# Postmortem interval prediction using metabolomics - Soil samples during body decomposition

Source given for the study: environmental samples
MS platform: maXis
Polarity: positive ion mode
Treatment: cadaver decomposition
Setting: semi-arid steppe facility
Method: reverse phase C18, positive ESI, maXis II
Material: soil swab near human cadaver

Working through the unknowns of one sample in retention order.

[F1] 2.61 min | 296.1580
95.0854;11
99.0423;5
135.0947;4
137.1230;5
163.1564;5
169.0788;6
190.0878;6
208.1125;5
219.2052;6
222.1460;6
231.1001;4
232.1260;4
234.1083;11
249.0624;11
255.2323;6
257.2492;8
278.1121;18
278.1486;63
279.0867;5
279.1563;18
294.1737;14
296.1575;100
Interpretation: Precursor loses H2O to 278.1486. By mass alone: 163.1564 C6H19N4O+.

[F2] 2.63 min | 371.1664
101.0623;4
157.0841;3
161.0564;3
185.1241;3
188.0478;3
195.1414;3
196.0939;21
197.0768;100 C8H14NaO4+
198.0685;7
199.1052;4
213.0308;4
231.0485;3
234.1504;3
267.0336;3
272.1606;4
280.1750;3
283.1570;4
287.1714;3
342.2314;3
352.1809;3
369.1296;3
369.2167;10
Interpretation: [2M+Na]+ of C8H14O4; best candidate, uncertain: Suberic acid, O=C(O)CCCCCCC(=O)O. Another ion of the same compound would help confirm this.

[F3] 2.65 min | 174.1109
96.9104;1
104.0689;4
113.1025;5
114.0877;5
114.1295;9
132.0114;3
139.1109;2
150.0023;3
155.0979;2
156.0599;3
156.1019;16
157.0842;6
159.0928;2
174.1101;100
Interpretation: Tentative formulas, best first: C8H16NO3+ (score 0.95, explains 43%). The first would be C8H15NO3 as [M+H]+. Under C8H16NO3+: assigned ions: 157.0842 C8H13O3+, 156.1019 C8H14NO2+, 104.0689 C4H10NO2+. Precursor loses NH3 to 157.0842, H2O to 156.1019.

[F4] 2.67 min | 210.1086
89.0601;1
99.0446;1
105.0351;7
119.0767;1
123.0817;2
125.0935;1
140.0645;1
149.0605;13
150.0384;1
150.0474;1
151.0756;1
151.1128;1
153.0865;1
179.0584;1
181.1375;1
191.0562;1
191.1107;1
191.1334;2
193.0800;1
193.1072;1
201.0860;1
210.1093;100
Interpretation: Composition C9H17NNaO3+; not identified further. Another ion of the same compound would help confirm this.

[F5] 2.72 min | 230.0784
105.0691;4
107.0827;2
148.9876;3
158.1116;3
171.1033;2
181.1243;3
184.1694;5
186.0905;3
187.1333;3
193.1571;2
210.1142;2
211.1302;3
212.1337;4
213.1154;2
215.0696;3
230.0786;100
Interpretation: Composition C11H13NNaO3+; not identified further. Another ion of the same compound would help confirm this.

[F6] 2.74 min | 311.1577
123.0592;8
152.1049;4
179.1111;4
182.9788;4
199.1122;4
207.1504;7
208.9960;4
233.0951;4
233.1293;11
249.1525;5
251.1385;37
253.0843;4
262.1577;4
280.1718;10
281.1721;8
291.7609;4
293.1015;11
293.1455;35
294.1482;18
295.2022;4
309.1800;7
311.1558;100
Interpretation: Precursor loses H2O to 293.1455, C2H4O2 to 251.1385.

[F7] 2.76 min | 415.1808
105.0709;14 C8H9+
111.0767;14
123.0715;18
137.0428;14 C4H9O5+
142.1208;13 C8H16NO+
159.0634;14 C7H11O4+
161.1002;13
173.0996;16
178.1248;15
208.0596;13 C10H10NO4+
208.0956;100 C11H14NO3+
209.0953;29 C15H13O+
210.1134;13 C11H16NO3+
234.1144;15 C13H16NO3+
289.2049;16
310.1063;13 C18H16NO4+
321.0659;13
329.1386;16 C19H21O5+ (loss of C3H6N2O)
337.2063;13
354.1315;15 C20H20NO5+ (loss of C2H7NO)
413.1747;16
413.2341;13
Interpretation: [2M+H]+ of C11H13NO3; best candidate, uncertain: Phenylpropionylglycine, O=C(O)CNC(=O)CCc1ccccc1. Another ion of the same compound would help confirm this.

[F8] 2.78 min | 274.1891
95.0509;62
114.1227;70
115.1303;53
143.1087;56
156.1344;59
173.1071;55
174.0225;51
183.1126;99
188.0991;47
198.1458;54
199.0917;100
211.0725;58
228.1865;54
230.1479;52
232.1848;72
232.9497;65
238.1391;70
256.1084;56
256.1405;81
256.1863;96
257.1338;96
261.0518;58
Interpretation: Precursor loses CH2O2 to 228.1865. By mass alone: 95.0509 C6H7O+.

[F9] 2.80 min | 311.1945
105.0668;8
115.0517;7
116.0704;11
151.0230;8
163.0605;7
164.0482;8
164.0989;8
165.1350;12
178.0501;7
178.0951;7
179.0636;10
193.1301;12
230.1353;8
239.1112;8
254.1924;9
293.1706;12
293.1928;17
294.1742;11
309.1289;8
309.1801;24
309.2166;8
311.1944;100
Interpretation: Precursor loses C6H10O4 to 165.1350. By mass alone: 116.0704 C5H10NO2+.

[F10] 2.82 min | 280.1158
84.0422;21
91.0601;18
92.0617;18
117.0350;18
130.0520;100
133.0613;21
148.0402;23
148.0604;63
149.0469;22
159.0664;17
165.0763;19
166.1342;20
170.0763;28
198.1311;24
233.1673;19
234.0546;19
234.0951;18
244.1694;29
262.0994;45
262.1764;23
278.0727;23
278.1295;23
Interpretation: Composition C14H18NO5+; not identified further. This scan alone may not settle the call.

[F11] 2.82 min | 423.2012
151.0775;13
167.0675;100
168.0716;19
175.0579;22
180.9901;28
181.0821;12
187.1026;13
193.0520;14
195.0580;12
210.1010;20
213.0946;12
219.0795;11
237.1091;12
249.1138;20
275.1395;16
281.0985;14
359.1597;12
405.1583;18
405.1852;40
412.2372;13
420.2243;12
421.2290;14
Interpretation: Tentative composition C22H31O8+. This scan alone may not settle the call. Some main peaks are unassigned, so the spectrum may be mixed.

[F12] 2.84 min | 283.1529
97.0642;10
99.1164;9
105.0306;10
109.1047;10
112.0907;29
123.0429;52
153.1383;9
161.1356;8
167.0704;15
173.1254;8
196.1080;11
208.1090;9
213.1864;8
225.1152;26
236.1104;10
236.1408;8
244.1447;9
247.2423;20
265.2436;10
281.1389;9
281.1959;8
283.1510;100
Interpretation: By mass alone: 99.1164 C7H15+.

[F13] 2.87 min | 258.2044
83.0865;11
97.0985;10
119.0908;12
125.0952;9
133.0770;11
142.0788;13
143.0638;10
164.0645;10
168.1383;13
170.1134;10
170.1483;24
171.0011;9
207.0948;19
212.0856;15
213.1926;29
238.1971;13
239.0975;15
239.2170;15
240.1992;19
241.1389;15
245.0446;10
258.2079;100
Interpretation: Precursor loses HF to 238.1971. By mass alone: 83.0865 C6H11+.

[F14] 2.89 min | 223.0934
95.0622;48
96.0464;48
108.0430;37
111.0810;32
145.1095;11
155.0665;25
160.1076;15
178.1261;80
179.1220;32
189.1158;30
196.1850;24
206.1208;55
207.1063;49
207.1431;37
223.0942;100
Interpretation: Composition C10H16NaO4+; not identified further. Another ion of the same compound would help confirm this. Some main peaks are unassigned, so the spectrum may be mixed.

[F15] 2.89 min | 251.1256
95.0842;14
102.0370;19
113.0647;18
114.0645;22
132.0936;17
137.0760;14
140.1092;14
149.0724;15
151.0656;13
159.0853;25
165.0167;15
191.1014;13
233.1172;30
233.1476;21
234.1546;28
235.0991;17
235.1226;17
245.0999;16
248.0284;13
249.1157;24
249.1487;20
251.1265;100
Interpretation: Precursor loses H2O to 233.1172. By mass alone: 114.0645 C4H8N3O+.

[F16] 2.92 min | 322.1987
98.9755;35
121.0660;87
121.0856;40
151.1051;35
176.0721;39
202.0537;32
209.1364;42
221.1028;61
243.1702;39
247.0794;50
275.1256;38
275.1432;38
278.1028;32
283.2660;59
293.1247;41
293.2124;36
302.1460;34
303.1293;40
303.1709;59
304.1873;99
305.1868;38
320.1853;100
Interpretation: Tentative formulas, best first: C18H28NO4+ (score 0.72, explains 36%). The first would be C18H27NO4 as [M+H]+. Under C18H28NO4+: fragments: 304.1873 C18H26NO3+, 176.0721 C10H10NO2+, 121.0856 C5H13O3+, 121.0660 C8H9O+. Precursor loses H2O to 304.1873.

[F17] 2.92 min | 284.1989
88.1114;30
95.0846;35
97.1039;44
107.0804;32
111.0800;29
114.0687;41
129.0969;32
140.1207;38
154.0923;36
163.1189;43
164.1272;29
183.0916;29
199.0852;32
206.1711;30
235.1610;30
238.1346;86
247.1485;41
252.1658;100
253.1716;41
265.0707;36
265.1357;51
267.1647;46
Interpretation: By mass alone: 164.1272 C7H18NO3+, 88.1114 C5H14N+.

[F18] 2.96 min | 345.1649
105.0304;9
106.0346;6
133.0649;9 C9H9O+
137.0581;25 C8H9O2+
138.0675;5
149.0435;5 C5H9O5+
158.1165;4
163.0755;100 C10H11O2+
164.0786;19
175.0748;5 C11H11O2+
181.0492;20 C9H9O4+
200.1605;6
203.1178;5
213.0852;4
225.1433;7
281.1753;4
295.1254;17
325.0640;5
327.1533;17
328.2210;4
328.2561;7
343.2452;5
Interpretation: C20H25O5+; most likely C20H24O5 as [M+H]+. No structure assigned. This scan alone may not settle the call.
Structure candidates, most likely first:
  Secoisolariciresinol, COc1cc(CC(CO)C(CO)Cc2ccc(O)c(OC)c2)ccc1O as [M+H-H2O]+ (15%)
  3,4-Divanillyltetrahydrofuran, COc1cc(CC2COCC2Cc2ccc(O)c(OC)c2)ccc1O as [M+H]+ (10%)
  other (75%)

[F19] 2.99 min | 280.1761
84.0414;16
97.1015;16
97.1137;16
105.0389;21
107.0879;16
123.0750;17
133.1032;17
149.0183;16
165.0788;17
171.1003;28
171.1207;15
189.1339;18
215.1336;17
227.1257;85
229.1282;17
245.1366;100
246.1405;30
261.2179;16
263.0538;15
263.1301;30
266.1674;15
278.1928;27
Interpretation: Tentative composition C12H26NO6+. Another ion of the same compound would help confirm this.

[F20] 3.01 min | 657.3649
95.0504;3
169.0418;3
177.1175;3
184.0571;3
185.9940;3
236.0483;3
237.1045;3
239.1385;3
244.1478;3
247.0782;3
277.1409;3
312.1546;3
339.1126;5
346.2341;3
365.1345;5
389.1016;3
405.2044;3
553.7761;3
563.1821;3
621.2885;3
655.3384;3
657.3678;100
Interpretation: Tentative composition C28H58NaO15+. Another ion of the same compound would help confirm this.

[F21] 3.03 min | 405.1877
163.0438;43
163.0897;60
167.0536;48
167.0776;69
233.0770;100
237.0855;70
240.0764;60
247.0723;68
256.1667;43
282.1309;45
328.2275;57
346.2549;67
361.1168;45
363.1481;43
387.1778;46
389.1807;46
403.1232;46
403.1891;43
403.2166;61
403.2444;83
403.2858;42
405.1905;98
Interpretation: Tentative composition C22H29O7+. This scan alone may not settle the call. Some main peaks are unassigned, so the spectrum may be mixed.

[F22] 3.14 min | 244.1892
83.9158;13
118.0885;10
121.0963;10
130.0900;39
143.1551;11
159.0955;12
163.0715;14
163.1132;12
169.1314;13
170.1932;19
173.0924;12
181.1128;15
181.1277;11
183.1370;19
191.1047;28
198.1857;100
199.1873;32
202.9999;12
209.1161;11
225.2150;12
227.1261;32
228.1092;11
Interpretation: Precursor loses CH2O2 to 198.1857.
